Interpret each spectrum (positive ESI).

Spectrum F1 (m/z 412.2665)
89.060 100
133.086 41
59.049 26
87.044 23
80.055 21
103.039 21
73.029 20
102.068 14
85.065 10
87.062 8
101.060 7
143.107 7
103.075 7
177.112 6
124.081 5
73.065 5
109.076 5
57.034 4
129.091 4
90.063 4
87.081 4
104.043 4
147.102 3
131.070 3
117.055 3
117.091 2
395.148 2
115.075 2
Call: Fragments with one fitting formula: 103.039 C4H7O3+, 89.060 C4H9O2+, 87.044 C4H7O2+, 85.065 C5H9O+, 73.029 C3H5O2+, 59.049 C3H7O+. Possible markers: 89.060 (polyethylene glycol unit). Observed at 15.6 min.

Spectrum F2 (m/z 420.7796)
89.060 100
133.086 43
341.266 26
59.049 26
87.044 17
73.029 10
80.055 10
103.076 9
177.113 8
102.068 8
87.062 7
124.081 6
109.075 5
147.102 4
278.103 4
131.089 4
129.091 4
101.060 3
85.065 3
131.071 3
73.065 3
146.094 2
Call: Fragments with one fitting formula: 133.086 C6H13O3+, 109.075 C6H9N2+, 103.076 C5H11O2+, 89.060 C4H9O2+, 87.044 C4H7O2+, 73.029 C3H5O2+, 59.049 C3H7O+. Possible markers: 133.086 (polyethylene glycol unit), 89.060 (polyethylene glycol unit). Observed at 15.6 min.

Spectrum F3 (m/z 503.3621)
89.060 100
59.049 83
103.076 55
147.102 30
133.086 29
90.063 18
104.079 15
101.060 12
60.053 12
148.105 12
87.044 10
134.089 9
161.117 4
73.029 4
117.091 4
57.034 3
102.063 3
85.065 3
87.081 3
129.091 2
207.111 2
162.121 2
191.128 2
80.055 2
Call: Ion C23H52NO10+, likely [M+NH4]+ of C23H48O10; structure open. Likely class: Organooxygen compounds. The selected precursor is its M+1 isotope peak. Observed at 15.6 min.

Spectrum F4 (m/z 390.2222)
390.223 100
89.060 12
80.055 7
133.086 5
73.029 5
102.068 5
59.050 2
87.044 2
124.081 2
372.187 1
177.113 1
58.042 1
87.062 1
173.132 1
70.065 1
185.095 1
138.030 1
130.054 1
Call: Fragments with one fitting formula: 133.086 C6H13O3+, 89.060 C4H9O2+, 87.044 C4H7O2+, 73.029 C3H5O2+, 59.050 C3H7O+. Possible markers: 133.086 (polyethylene glycol unit), 89.060 (polyethylene glycol unit). Observed at 15.7 min.

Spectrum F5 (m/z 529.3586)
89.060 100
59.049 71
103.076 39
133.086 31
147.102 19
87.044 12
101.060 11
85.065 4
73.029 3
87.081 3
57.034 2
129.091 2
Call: Ion formula probably C25H53O11+. Likely class: Organooxygen compounds. Observed at 15.6 min.
Assigned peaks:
59.049: C3H7O+
87.044: C4H7O2+
89.060: C4H9O2+
101.060: C5H9O2+
103.076: C5H11O2+
133.086: C6H13O3+
147.102: C7H15O3+

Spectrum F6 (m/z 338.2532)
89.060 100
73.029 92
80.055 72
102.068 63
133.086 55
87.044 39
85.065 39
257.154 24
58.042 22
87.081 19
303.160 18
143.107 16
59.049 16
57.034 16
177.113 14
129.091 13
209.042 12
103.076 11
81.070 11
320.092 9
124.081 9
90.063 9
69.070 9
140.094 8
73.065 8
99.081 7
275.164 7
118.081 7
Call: Fragments with one fitting formula: 133.086 C6H13O3+, 129.091 C7H13O2+, 103.076 C5H11O2+, 99.081 C6H11O+, 89.060 C4H9O2+, 87.081 C5H11O+, 87.044 C4H7O2+, 85.065 C5H9O+, 81.070 C6H9+, 73.029 C3H5O2+, 69.070 C5H9+, 59.049 C3H7O+, 57.034 C3H5O+. Possible markers: 133.086 (polyethylene glycol unit), 89.060 (polyethylene glycol unit). Observed at 15.9 min.

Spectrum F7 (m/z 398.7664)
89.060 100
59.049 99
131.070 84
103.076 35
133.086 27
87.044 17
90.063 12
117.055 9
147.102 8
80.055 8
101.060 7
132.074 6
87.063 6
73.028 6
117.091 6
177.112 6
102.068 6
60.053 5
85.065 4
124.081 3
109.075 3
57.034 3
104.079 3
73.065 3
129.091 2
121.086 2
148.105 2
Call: Fragments with one fitting formula: 117.091 C6H13O2+, 117.055 C5H9O3+, 89.060 C4H9O2+, 87.044 C4H7O2+, 73.028 C3H5O2+, 59.049 C3H7O+. Possible markers: 89.060 (polyethylene glycol unit). Observed at 15.5 min.

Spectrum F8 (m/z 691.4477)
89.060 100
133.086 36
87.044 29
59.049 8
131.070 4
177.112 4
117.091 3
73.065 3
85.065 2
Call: Ion formula probably C32H67O15+. Observed at 15.6 min.
Assigned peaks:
59.049: C3H7O+
87.044: C4H7O2+
89.060: C4H9O2+
131.070: C6H11O3+
133.086: C6H13O3+

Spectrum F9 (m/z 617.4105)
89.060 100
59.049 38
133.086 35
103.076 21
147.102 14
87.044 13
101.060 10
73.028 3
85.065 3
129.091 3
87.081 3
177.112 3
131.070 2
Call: Ion formula probably C29H61O13+. Likely class: Organooxygen compounds. Observed at 15.8 min.
Assigned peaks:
59.049: C3H7O+
87.044: C4H7O2+
89.060: C4H9O2+
101.060: C5H9O2+
103.076: C5H11O2+
133.086: C6H13O3+
147.102: C7H15O3+

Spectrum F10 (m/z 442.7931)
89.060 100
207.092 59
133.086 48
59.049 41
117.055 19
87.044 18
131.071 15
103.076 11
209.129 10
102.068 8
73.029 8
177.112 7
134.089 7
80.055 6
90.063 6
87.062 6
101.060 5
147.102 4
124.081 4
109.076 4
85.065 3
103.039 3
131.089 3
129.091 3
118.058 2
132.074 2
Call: Fragments with one fitting formula: 131.071 C6H11O3+, 117.055 C5H9O3+, 103.076 C5H11O2+, 101.060 C5H9O2+, 89.060 C4H9O2+, 87.044 C4H7O2+, 73.029 C3H5O2+, 59.049 C3H7O+. Possible markers: 89.060 (polyethylene glycol unit). Observed at 15.7 min.

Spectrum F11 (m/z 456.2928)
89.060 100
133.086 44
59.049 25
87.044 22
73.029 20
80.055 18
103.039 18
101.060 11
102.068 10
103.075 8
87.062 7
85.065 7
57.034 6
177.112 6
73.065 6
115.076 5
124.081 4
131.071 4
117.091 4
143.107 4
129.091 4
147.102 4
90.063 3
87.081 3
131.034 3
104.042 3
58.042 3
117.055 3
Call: Fragments with one fitting formula: 133.086 C6H13O3+, 103.039 C4H7O3+, 101.060 C5H9O2+, 89.060 C4H9O2+, 87.044 C4H7O2+, 73.029 C3H5O2+, 59.049 C3H7O+, 57.034 C3H5O+. Possible markers: 133.086 (polyethylene glycol unit), 89.060 (polyethylene glycol unit). Tentative formulas, best first: C22H43NNaO7+ 0.09. Observed at 15.7 min.

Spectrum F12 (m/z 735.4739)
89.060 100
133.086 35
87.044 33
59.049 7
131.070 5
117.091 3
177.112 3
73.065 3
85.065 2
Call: Ion formula probably C34H71O16+. This ion alone may not settle the call. Observed at 15.8 min.
Assigned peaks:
59.049: C3H7O+
87.044: C4H7O2+
89.060: C4H9O2+
131.070: C6H11O3+
133.086: C6H13O3+

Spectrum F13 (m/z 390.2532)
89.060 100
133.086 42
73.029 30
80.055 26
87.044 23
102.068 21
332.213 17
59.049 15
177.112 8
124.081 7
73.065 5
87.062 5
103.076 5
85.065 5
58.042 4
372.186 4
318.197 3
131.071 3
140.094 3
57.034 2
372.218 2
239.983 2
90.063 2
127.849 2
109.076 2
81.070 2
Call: Fragments with one fitting formula: 89.060 C4H9O2+, 87.044 C4H7O2+, 73.065 C4H9O+, 73.029 C3H5O2+, 59.049 C3H7O+. Possible markers: 89.060 (polyethylene glycol unit). Observed at 15.5 min.

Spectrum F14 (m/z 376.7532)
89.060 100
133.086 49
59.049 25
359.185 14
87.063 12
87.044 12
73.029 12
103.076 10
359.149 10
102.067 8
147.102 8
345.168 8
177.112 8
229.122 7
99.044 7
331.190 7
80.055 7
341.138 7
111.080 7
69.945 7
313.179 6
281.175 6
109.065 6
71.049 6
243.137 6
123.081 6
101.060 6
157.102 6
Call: Fragments with one fitting formula: 157.102 C12H13+, 123.081 C8H11O+, 103.076 C5H11O2+, 101.060 C5H9O2+, 99.044 C5H7O2+, 89.060 C4H9O2+, 87.044 C4H7O2+, 73.029 C3H5O2+, 71.049 C4H7O+, 59.049 C3H7O+. Possible markers: 89.060 (polyethylene glycol unit). Observed at 15.5 min.

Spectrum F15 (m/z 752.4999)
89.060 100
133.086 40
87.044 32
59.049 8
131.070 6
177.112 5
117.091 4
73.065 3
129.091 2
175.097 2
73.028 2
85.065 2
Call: Ion C34H74NO16+, likely [M+NH4]+ of C34H70O16; structure open. Likely class: Organooxygen compounds. Observed at 15.8 min.
Assigned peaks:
59.049: C3H7O+
87.044: C4H7O2+
89.060: C4H9O2+
131.070: C6H11O3+
133.086: C6H13O3+
177.112: C8H17O4+

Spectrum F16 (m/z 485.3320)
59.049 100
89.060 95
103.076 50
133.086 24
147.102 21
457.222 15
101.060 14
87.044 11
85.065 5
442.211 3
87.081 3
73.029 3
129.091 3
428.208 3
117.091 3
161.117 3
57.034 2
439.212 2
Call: Ion C23H49O10+, likely [M+H]+ of C23H48O10; structure open. Likely class: Organooxygen compounds. Observed at 15.6 min.
Assigned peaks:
59.049: C3H7O+
85.065: C5H9O+
87.044: C4H7O2+
89.060: C4H9O2+
101.060: C5H9O2+
103.076: C5H11O2+
133.086: C6H13O3+
147.102: C7H15O3+

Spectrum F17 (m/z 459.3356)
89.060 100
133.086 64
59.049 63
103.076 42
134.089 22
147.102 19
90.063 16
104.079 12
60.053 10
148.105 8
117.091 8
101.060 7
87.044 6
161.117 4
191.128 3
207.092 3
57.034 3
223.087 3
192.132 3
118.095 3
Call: Ion C21H48NO9+, likely [M+NH4]+ of C21H44O9; structure open. Likely class: Organooxygen compounds. The selected precursor is its M+1 isotope peak. Observed at 15.6 min.

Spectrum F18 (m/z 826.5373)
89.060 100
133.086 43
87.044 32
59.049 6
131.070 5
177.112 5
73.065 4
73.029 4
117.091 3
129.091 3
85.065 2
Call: Ion C37H80NO18+, likely [M+NH4]+ of C37H76O18; structure open. Likely class: Organooxygen compounds. Observed at 15.2 min.
Possible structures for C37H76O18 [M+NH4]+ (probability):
30% CCCOCCOCCOCCOCCOCCOCCOCCOCCOCCOCCOCCOCCOCCOCCOCCOCCOCCO
70% not listed
Assigned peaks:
59.049: C3H7O+
87.044: C4H7O2+
89.060: C4H9O2+
131.070: C6H11O3+
133.086: C6H13O3+
177.112: C8H17O4+

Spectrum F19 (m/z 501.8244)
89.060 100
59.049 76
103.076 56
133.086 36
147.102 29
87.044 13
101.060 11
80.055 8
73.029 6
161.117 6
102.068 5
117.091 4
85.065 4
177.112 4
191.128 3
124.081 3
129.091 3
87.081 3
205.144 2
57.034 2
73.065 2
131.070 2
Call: Fragments with one fitting formula: 103.076 C5H11O2+, 101.060 C5H9O2+, 89.060 C4H9O2+, 87.044 C4H7O2+, 73.029 C3H5O2+, 59.049 C3H7O+. Possible markers: 89.060 (polyethylene glycol unit). Observed at 15.6 min.

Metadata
Mass spectrometer: Q Exactive HF
Preparation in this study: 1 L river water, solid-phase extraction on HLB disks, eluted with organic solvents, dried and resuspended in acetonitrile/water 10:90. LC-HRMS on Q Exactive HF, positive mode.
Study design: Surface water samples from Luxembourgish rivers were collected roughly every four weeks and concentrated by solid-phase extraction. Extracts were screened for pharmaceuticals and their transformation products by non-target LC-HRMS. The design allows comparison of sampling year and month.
Setting: river, Luxembourg monitoring
Material: river surface water
Method: LC-HRMS Q Exactive HF, positive mode
Extract: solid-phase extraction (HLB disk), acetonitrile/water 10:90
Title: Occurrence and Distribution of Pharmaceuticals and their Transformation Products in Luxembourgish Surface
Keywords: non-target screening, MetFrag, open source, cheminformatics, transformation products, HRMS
